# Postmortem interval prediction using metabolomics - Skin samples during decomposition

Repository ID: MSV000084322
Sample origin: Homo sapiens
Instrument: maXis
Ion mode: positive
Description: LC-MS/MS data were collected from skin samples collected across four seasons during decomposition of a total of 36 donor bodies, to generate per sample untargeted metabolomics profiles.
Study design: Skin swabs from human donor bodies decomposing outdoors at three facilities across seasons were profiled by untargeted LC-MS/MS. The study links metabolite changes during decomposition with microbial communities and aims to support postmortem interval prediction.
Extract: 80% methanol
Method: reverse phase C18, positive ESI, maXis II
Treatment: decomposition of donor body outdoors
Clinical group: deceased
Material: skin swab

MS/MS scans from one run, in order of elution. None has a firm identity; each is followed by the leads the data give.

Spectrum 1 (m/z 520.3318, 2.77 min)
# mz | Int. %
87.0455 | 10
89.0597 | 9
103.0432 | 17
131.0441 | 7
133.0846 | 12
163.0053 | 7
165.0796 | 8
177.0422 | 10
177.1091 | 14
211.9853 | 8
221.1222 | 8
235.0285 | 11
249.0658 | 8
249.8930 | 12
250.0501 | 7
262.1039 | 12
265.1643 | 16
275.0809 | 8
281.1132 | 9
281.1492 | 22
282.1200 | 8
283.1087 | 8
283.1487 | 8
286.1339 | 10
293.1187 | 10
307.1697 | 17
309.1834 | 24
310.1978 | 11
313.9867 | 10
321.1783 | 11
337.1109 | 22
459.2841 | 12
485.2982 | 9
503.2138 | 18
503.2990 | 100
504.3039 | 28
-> Fragments with one fitting formula: 89.0597 C4H9O2+, 87.0455 C4H7O2+.

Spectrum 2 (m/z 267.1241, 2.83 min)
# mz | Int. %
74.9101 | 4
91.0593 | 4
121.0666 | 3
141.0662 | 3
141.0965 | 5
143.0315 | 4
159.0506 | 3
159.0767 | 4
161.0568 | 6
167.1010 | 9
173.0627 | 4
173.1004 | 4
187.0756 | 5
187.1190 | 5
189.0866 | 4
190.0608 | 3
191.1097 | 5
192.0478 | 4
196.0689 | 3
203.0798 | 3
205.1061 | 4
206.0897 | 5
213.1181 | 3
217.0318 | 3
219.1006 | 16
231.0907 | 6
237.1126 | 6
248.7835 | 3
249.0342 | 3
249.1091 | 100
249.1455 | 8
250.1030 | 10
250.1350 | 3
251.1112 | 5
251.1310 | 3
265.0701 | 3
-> Ion formula probably C15H15N4O+. A better scan would help confirm this. Some main peaks are unassigned, so the spectrum may be mixed.

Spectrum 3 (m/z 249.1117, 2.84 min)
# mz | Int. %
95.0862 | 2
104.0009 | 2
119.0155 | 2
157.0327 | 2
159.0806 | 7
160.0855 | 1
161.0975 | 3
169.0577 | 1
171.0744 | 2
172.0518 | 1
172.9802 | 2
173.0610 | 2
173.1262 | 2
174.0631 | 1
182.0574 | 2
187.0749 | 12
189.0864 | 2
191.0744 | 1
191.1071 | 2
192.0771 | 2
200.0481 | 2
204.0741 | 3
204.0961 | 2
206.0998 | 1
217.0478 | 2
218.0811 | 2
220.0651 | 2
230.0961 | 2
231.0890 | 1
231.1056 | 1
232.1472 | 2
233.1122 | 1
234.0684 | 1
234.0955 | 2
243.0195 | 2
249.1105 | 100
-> Ion formula probably C14H17O4+.

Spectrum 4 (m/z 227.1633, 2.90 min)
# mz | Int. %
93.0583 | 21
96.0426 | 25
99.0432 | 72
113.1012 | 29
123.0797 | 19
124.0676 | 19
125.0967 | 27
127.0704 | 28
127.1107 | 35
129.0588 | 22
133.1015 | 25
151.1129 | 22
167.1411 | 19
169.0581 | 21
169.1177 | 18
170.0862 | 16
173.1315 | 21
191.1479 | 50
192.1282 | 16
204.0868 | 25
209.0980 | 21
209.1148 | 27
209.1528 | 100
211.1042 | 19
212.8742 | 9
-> Losses from the precursor: H2O to 209.1528, H2O + NH3 to 192.1282, 3 H2O to 173.1315, C2H4O2 to 167.1411.

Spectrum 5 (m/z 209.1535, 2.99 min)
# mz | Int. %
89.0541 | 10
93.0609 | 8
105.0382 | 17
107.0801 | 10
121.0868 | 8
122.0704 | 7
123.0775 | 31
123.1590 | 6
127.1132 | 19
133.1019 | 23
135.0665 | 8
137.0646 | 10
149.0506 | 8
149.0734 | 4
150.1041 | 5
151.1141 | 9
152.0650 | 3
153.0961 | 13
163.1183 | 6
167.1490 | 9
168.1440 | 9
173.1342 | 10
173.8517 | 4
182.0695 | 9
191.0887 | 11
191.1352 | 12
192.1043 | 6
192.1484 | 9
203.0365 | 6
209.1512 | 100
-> The ion is C13H21O2+. A better scan would help confirm this.

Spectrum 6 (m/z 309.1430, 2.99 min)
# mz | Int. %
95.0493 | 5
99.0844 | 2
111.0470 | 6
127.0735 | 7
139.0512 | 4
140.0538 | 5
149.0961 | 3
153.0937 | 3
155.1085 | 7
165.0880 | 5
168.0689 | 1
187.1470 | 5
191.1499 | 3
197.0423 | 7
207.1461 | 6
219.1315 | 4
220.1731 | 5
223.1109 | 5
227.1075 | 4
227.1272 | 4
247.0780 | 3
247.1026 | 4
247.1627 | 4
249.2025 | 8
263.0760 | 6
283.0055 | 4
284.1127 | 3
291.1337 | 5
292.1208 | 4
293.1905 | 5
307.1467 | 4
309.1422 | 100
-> Ion formula probably C15H21N2O5+. A better scan would help confirm this.

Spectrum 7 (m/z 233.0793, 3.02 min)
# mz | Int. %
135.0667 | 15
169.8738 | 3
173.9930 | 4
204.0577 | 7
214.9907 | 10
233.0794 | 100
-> The ion is C11H14NaO4+. This ion alone may not settle the call.

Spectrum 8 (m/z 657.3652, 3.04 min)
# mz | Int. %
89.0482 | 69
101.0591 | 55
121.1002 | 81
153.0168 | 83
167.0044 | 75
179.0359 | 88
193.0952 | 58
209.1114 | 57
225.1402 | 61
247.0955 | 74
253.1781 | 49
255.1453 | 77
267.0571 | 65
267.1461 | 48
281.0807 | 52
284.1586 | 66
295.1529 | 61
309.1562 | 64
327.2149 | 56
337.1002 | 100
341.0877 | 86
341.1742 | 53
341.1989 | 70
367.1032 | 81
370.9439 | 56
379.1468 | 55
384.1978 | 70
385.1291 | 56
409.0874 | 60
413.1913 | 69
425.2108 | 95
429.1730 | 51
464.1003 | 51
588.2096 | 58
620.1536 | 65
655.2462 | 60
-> Ion formula probably C28H58NaO15+. This ion alone may not settle the call.
